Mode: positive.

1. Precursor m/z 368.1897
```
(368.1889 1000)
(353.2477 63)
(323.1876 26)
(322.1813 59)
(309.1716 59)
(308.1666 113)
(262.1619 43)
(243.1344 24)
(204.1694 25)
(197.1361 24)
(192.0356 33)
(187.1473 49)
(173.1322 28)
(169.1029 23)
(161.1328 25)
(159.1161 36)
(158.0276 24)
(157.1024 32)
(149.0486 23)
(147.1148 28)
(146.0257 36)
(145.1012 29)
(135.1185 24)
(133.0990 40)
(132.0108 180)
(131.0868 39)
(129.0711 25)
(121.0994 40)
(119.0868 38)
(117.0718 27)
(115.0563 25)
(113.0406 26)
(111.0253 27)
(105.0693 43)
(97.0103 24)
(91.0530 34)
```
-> C19H30NO4S+; most likely C19H29NO4S as [M+H]+. No structure assigned. RT 298 s.
Peak assignments: 368.1889 C19H30NO4S+ precursor | 322.1813 C18H28NO2S+ (CH2O2 lost) | 308.1666 C17H26NO2S+ (C2H4O2 lost) | 262.1619 C16H24NS+ | 197.1361 C12H21S+ | 187.1473 C14H19+ | 173.1322 C13H17+ | 161.1328 C12H17+ | 159.1161 C12H15+ | 158.0276 C6H8NO2S+ | 146.0257 C5H8NO2S+ | 145.1012 C11H13+ | 132.0108 C4H6NO2S+ | 111.0253 C6H7S+ | 105.0693 C8H9+ | 97.0103 C5H5S+ | 91.0530 C7H7+

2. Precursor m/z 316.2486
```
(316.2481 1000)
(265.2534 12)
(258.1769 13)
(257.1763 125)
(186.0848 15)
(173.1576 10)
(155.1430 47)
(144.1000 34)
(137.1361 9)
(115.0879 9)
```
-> The ion is C17H34NO4+. A better scan would help confirm this. RT 299 s.

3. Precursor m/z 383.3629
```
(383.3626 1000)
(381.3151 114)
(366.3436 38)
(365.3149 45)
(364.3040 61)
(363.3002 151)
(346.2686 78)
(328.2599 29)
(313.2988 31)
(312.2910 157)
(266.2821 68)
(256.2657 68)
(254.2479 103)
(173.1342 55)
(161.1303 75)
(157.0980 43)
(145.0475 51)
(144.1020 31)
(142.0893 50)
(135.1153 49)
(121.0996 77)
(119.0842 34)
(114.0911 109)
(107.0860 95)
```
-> Tentative composition C23H47N2O2+. A better scan would help confirm this. RT 301 s.

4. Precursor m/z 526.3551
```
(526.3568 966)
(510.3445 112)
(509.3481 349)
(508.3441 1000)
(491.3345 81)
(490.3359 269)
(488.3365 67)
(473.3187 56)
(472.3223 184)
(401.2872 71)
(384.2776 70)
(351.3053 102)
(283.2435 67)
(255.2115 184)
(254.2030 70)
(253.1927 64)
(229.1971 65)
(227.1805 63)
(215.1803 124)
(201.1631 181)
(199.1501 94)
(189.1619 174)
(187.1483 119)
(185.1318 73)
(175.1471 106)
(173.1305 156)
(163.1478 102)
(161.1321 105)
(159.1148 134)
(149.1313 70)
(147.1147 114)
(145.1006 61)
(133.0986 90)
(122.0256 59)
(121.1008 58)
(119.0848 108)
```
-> C29H52NO5S+; most likely C29H51NO5S as [M+H]+. No structure assigned. Likely class: Steroids and steroid derivatives. RT 302 s.
Peak assignments: 526.3568 C29H52NO5S+ precursor | 508.3441 C29H50NO4S+ (H2O lost) | 490.3359 C29H48NO3S+ (2 H2O lost) | 488.3365 C26H50NO5S+ (C3H2 lost) | 472.3223 C29H46NO2S+ (3 H2O lost) | 401.2872 C26H41OS+ | 255.2115 C19H27+ | 229.1971 C14H29S+ | 227.1805 C17H23+ | 215.1803 C16H23+ | 201.1631 C15H21+ | 199.1501 C12H23S+ | 187.1483 C14H19+ | 185.1318 C14H17+ | 175.1471 C13H19+ | 163.1478 C12H19+ | 161.1321 C12H17+ | 149.1313 C11H17+ | 145.1006 C11H13+ | 121.1008 C9H13+ | 119.0848 C9H11+

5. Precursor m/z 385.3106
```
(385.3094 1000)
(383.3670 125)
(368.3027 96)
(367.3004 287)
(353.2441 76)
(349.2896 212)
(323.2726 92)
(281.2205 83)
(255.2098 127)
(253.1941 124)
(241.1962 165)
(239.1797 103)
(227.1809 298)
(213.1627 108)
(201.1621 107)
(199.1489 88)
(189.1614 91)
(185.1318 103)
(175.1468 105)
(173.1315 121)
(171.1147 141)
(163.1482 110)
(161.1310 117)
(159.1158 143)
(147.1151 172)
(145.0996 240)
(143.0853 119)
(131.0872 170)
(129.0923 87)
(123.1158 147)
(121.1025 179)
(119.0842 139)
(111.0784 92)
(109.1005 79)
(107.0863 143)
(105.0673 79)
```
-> The ion is C26H41O2+. Likely class: Steroids and steroid derivatives. RT 304 s.
Peak assignments: 385.3094 C26H41O2+ precursor | 367.3004 C26H39O+ (H2O lost) | 349.2896 C26H37+ (2 H2O lost) | 323.2726 C24H35+ (C2H6O2 lost) | 255.2098 C19H27+ | 253.1941 C19H25+ | 241.1962 C18H25+ | 239.1797 C18H23+ | 213.1627 C16H21+ | 201.1621 C15H21+ | 199.1489 C15H19+ | 185.1318 C14H17+ | 175.1468 C13H19+ | 173.1315 C13H17+ | 163.1482 C12H19+ | 159.1158 C12H15+ | 143.0853 C11H11+ | 123.1158 C9H15+ | 119.0842 C9H11+ | 109.1005 C8H13+ | 107.0863 C8H11+

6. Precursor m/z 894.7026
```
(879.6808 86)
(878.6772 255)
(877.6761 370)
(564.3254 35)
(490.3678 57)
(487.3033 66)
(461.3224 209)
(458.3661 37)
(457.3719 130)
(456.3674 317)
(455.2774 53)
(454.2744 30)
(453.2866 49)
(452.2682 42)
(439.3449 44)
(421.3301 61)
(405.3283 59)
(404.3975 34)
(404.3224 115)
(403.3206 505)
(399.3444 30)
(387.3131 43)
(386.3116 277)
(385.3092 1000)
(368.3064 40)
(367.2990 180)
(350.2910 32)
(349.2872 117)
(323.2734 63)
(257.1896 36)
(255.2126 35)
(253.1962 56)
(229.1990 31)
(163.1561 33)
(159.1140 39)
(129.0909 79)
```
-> Tentatively CC(O)C(O)CCC(C)C1CCC2C3C(O)CC4CC(O)CCC4(C)C3CC(O)C12C or a related isomer (C26H46O5, [2M+NH4]+). Likely class: Steroids and steroid derivatives. This ion alone may not settle the call. RT 304 s.
Peak assignments: 878.6772 C52H94O10+• | 877.6761 C52H93O10+ (NH3 lost) | 490.3678 C33H48NO2+ | 487.3033 C29H43O6+ | 456.3674 C26H50NO5+ | 455.2774 C28H39O5+ | 421.3301 C26H45O4+ | 403.3206 C26H43O3+ | 385.3092 C26H41O2+ | 367.2990 C26H39O+ | 349.2872 C26H37+ | 323.2734 C24H35+ | 253.1962 C19H25+ | 129.0909 C7H13O2+

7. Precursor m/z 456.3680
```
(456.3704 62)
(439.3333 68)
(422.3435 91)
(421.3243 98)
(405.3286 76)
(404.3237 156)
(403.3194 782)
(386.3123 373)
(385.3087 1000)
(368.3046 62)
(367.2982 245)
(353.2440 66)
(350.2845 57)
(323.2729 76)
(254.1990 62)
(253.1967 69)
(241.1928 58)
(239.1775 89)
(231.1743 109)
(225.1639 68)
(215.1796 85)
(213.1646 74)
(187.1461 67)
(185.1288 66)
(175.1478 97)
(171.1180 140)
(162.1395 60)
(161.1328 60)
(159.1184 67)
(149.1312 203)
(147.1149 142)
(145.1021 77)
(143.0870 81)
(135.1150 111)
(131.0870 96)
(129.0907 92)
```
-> Tentatively CC(O)C(O)CCC(C)C1CCC2C3C(O)CC4CC(O)CCC4(C)C3CC(O)C12C or a related isomer (C26H46O5, [M+NH4]+). RT 305 s.
Ranked candidates for C26H46O5 [M+NH4]+: 24% CC(O)C(O)CCC(C)C1CCC2C3C(O)CC4CC(O)CCC4(C)C3CC(O)C12C | 15% CC(CCC(O)CCO)C1CCC2C3C(O)CC4CC(O)CCC4(C)C3CC(O)C12C | 61% other
Peak assignments: 456.3704 C26H50NO5+ precursor | 403.3194 C26H43O3+ (2 H2O + NH3 lost) | 385.3087 C26H41O2+ (H9NO3 lost) | 367.2982 C26H39O+ (H11NO4 lost) | 323.2729 C24H35+ | 239.1775 C18H23+ | 231.1743 C16H23O+ | 225.1639 C17H21+ | 215.1796 C16H23+ | 213.1646 C16H21+ | 175.1478 C13H19+ | 161.1328 C12H17+ | 149.1312 C11H17+ | 129.0907 C7H13O2+

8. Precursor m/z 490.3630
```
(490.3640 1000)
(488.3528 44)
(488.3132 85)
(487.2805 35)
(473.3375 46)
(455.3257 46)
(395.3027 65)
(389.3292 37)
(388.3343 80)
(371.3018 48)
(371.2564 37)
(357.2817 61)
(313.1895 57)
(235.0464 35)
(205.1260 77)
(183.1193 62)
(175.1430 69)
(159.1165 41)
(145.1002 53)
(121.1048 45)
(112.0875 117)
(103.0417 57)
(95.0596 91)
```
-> Tentative composition C28H48N3O4+. A better scan would help confirm this. RT 307 s.
Peak assignments: 490.3640 C28H48N3O4+ precursor | 473.3375 C28H45N2O4+ (NH3 lost) | 455.3257 C28H43N2O3+ (H2O + NH3 lost) | 389.3292 C25H43NO2+• | 388.3343 C24H42N3O+ | 371.2564 C24H35O3+ | 175.1430 C8H19N2O2+ | 159.1165 C12H15+ | 145.1002 C11H13+ | 112.0875 C5H10N3+ | 103.0417 C7H5N+• | 95.0596 C5H7N2+

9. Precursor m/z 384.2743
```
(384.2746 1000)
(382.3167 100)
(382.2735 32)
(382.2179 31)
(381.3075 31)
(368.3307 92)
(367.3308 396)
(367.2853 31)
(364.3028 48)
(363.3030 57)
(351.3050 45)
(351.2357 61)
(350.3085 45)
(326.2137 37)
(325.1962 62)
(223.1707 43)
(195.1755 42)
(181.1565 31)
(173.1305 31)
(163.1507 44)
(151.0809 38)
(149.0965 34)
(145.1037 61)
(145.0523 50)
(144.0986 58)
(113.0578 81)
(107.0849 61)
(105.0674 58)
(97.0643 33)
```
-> Tentative composition C21H38NO5+. RT 307 s.

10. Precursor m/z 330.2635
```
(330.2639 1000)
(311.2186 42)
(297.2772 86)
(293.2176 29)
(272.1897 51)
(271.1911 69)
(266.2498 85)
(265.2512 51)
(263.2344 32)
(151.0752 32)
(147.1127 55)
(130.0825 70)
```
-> The ion is C18H36NO4+. A better scan would help confirm this. RT 307 s.

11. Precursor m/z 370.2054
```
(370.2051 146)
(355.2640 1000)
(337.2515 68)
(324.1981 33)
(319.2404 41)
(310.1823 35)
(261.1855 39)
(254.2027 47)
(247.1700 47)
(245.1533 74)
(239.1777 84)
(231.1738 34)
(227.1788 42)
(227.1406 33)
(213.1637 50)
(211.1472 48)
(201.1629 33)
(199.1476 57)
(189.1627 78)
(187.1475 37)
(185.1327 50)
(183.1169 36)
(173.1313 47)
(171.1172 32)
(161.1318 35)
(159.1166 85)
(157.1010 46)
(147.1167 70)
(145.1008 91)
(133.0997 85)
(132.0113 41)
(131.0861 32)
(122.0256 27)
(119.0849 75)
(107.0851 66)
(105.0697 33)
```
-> The ion is C19H32NO4S+. A better scan would help confirm this. Some main peaks are unassigned, so the spectrum may be mixed. RT 310 s.

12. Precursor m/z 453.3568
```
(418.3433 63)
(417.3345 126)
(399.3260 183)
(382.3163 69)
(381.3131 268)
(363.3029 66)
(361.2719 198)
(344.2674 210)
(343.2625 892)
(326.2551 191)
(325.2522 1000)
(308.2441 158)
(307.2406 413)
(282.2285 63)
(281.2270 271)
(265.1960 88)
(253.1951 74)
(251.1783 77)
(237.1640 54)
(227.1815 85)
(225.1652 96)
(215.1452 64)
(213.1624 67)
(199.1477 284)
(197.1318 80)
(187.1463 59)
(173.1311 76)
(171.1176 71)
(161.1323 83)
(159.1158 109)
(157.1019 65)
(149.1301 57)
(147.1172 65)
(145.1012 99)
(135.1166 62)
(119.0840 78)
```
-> Tentative composition C27H49O5+. Some main peaks are unassigned, so the spectrum may be mixed. RT 317 s.

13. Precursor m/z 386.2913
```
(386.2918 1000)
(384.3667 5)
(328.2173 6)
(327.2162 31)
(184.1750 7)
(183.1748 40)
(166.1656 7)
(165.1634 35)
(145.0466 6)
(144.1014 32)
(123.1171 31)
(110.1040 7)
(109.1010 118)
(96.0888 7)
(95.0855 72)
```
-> C21H40NO5+; most likely C21H39NO5 as [M+H]+. No structure assigned. RT 318 s.
Peak assignments: 386.2918 C21H40NO5+ precursor | 327.2162 C18H31O5+ (C3H9N lost) | 183.1748 C12H23O+ | 165.1634 C12H21+ | 144.1014 C7H14NO2+ | 123.1171 C9H15+ | 109.1010 C8H13+ | 95.0855 C7H11+

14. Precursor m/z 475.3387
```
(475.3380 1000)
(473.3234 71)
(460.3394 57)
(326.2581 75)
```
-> Tentative composition C27H48NaO5+. This ion alone may not settle the call. RT 318 s.

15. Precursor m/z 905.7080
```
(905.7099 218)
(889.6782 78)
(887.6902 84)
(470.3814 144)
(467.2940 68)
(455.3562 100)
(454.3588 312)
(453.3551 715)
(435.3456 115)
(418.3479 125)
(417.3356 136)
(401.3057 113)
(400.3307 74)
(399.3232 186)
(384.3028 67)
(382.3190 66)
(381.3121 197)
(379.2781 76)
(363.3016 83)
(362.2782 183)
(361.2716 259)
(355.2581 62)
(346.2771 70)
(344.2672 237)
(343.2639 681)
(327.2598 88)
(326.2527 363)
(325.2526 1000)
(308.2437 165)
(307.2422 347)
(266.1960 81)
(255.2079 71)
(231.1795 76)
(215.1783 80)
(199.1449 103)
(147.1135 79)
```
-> Tentative composition C54H97O10+. This ion alone may not settle the call. RT 319 s.
Peak assignments: 905.7099 C54H97O10+ precursor | 889.6782 C53H93O10+ (CH4 lost) | 887.6902 C54H95O9+ (H2O lost) | 467.2940 C33H39O2+ | 453.3551 C27H49O5+ | 435.3456 C27H47O4+ | 417.3356 C27H45O3+ | 401.3057 C26H41O3+ | 399.3232 C27H43O2+ | 381.3121 C27H41O+ | 363.3016 C27H39+ | 361.2716 C23H37O3+ | 343.2639 C23H35O2+ | 325.2526 C23H33O+ | 307.2422 C23H31+ | 215.1783 C16H23+

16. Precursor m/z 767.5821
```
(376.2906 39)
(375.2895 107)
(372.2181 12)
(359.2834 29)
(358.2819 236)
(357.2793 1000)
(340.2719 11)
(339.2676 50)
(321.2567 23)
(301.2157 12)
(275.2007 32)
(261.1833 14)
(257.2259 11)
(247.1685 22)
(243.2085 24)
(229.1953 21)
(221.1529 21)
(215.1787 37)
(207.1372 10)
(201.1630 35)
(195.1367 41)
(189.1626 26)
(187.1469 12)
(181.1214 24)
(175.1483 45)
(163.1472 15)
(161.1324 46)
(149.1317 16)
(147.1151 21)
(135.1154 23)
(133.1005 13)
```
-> Tentatively CC(CCC(=O)OC1CCC2(C)C(CCC3C2CC(O)C2(C)C(C(C)CCC(=O)O)CCC32)C1)C1CCC2C3CCC4CC(O)CCC4(C)C3CC(O)C12C or a related isomer (C48H78O7, [M+H]+). RT 320 s.
Ranked candidates for C48H78O7 [M+H]+: 12% CC(CCC(=O)OC1CCC2(C)C(C1)CC(O)C1C2CCC2(C)C(C(C)CCC(=O)O)CCC12)C1CCC2C3C(O)CC4CC(O)CCC4(C)C3CCC12C | 8% CC(CCC(=O)OC1CCC2(C)C(CCC3C2CC(O)C2(C)C(C(C)CCC(=O)O)CCC32)C1)C1CCC2C3CCC4CC(O)CCC4(C)C3CC(O)C12C | 3% CC(CCC(=O)O)C1CCC2C3C(O)CC4CC(OC(=O)CCC(C)C5CCC6C7CCC8CC(O)CCC8(C)C7CC(O)C56C)CCC4(C)C3CCC12C | 3% CC(CCC(=O)OC1CCC2(C)C(C1)CC(O)C1C2CCC2(C)C(C(C)CCC(=O)O)CCC12)C1CCC2C3CC(O)C4CC(O)CCC4(C)C3CCC12C | 3% CC(CCC(=O)OC1CC2CC(O)CCC2(C)C2CCC3(C)C(C(C)CCC(=O)O)CCC3C12)C1CCC2C3C(O)CC4CC(O)CCC4(C)C3CCC12C | 71% other
Peak assignments: 375.2895 C24H39O3+ | 357.2793 C24H37O2+ | 339.2676 C24H35O+ | 195.1367 C12H19O2+ | 175.1483 C13H19+ | 161.1324 C12H17+

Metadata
Source: Homo sapiens
Acquired on: maXis
Study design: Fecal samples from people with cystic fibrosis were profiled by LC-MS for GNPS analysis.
Clinical group: cystic fibrosis
Material: feces
Dataset: CF Fecal study
Tags: cystic fibrosis, fecal
Repository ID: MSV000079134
